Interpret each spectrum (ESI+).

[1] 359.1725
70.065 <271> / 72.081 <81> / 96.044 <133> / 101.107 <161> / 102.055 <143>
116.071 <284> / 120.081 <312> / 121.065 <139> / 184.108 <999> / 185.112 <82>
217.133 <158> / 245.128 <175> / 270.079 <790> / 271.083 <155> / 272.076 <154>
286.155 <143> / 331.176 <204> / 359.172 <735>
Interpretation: By mass alone: 121.065 C8H9O+, 120.081 C8H10N+, 116.071 C5H10NO2+, 102.055 C4H8NO2+, 101.107 C5H13N2+, 96.044 C5H6NO+, 72.081 C4H10N+, 70.065 C4H8N+. Tentative formulas, best first: C18H23N4O4+ 0.46. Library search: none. RT 158 s.

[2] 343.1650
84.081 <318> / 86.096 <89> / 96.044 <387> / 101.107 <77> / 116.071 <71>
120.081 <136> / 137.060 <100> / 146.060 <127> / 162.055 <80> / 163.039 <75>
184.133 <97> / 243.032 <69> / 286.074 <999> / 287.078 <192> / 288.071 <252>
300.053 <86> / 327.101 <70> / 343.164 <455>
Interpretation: The ion is C19H23N2O4+. A better scan would help confirm this. RT 158 s.

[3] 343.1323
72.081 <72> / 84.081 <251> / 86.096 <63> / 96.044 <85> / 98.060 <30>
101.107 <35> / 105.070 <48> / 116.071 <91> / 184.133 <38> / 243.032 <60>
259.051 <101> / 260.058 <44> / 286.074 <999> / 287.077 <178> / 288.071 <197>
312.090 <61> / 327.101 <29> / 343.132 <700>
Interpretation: Tentative composition C18H20ClN4O+. (p = 0.58). RT 159 s.
Annotated peaks: m/z 72.081 C4H10N+; m/z 84.081 C5H10N+; m/z 86.096 C5H12N+; m/z 96.044 C5H6NO+; m/z 105.070 C8H9+; m/z 243.032 C13H8ClN2O+; m/z 259.051 C13H10ClN3O+•; m/z 260.058 C13H11ClN3O+ loss of C5H9N; m/z 286.074 C15H13ClN3O+ loss of C3H7N; m/z 312.090 C17H15ClN3O+ loss of CH5N; m/z 343.132 C18H20ClN4O+ precursor
Chance of each structure for C18H19ClN4O [M+H]+: CN1CCN(C2=Nc3cc(Cl)ccc3Nc3ccc(O)cc32)CC1: 0.13; CN1CCN(C2=Nc3cc(Cl)cc(O)c3Nc3ccccc32)CC1: 0.07; CN1CCN(C2=Nc3cc(Cl)c(O)cc3Nc3ccccc32)CC1: 0.04; not listed: 0.76

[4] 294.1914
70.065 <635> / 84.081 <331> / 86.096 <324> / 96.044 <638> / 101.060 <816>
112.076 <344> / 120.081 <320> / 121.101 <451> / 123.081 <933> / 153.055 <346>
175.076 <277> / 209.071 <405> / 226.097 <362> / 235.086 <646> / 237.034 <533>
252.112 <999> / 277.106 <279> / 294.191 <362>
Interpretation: By mass alone: 101.060 C5H9O2+, 86.096 C5H12N+, 84.081 C5H10N+, 70.065 C4H8N+. No formula scored well. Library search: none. RT 159 s.

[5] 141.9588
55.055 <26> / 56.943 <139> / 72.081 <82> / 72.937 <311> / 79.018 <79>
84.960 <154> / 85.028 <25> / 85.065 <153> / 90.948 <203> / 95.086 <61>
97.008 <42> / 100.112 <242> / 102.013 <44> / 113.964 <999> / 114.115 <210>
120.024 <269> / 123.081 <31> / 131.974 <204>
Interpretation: Reads as inorganic or metal-containing ion. (p = 0.80). RT 160 s.

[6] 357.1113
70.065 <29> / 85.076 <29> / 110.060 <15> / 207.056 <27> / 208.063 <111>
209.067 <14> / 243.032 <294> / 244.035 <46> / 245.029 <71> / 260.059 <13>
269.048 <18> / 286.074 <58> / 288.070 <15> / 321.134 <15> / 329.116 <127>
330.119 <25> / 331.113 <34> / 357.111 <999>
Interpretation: Precursor loses CO to 329.116. By mass alone: 110.060 C6H8NO+, 85.076 C4H9N2+, 70.065 C4H8N+. Tentative formulas, best first: C18H18ClN4O2+ 0.30; C15H21N2O6S+ 0.14. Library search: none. RT 161 s.

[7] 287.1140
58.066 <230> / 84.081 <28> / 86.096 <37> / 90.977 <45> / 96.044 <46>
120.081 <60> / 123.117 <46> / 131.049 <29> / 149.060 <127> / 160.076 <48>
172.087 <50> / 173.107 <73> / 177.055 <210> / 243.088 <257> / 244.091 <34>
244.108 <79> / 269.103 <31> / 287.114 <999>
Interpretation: [M+H]+ of C14H14N4O3, probably 10-(2-hydroxyethyl)-7,8-dimethylbenzo[g]pteridine-2,4-dione, Cc1cc2nc3c(=O)[nH]c(=O)nc-3n(CCO)c2cc1C. Likely class: Pteridines and derivatives. (p = 0.71). RT 156 s.
Annotated peaks: m/z 58.066 C3H8N+; m/z 84.081 C5H10N+; m/z 96.044 C5H6NO+; m/z 120.081 C8H10N+; m/z 131.049 C9H7O+; m/z 149.060 C9H9O2+; m/z 160.076 C10H10NO+; m/z 172.087 C10H10N3+; m/z 173.107 C11H13N2+; m/z 177.055 C10H9O3+; m/z 243.088 C12H11N4O2+ loss of C2H4O; m/z 244.108 C13H14N3O2+ loss of HNCO; m/z 269.103 C14H13N4O2+ loss of H2O; m/z 287.114 C14H15N4O3+ precursor
Chance of each structure for C14H14N4O3 [M+H]+: 10-(2-hydroxyethyl)-7,8-dimethylbenzo[g]pteridine-2,4-dione, Cc1cc2nc3c(=O)[nH]c(=O)nc-3n(CCO)c2cc1C: 0.71; not listed: 0.29

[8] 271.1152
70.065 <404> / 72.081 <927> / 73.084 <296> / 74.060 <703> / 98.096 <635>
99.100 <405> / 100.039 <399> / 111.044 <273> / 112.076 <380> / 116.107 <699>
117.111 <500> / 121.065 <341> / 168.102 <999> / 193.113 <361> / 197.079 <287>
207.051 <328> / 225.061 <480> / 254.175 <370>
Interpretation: By mass alone: 121.065 C8H9O+, 116.107 C6H14NO+, 112.076 C6H10NO+, 100.039 C4H6NO2+, 98.096 C6H12N+, 74.060 C3H8NO+, 72.081 C4H10N+, 70.065 C4H8N+. No formula scored well. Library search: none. RT 160 s.

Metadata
Organism or sample type: Homo sapiens
MS platform: Q Exactive
Study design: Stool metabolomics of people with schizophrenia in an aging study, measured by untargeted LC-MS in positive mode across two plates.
Material: stool
Clinical group: schizophrenia
Method: positive mode, Q Exactive
Title: Schizophrenia and aging study
Accession: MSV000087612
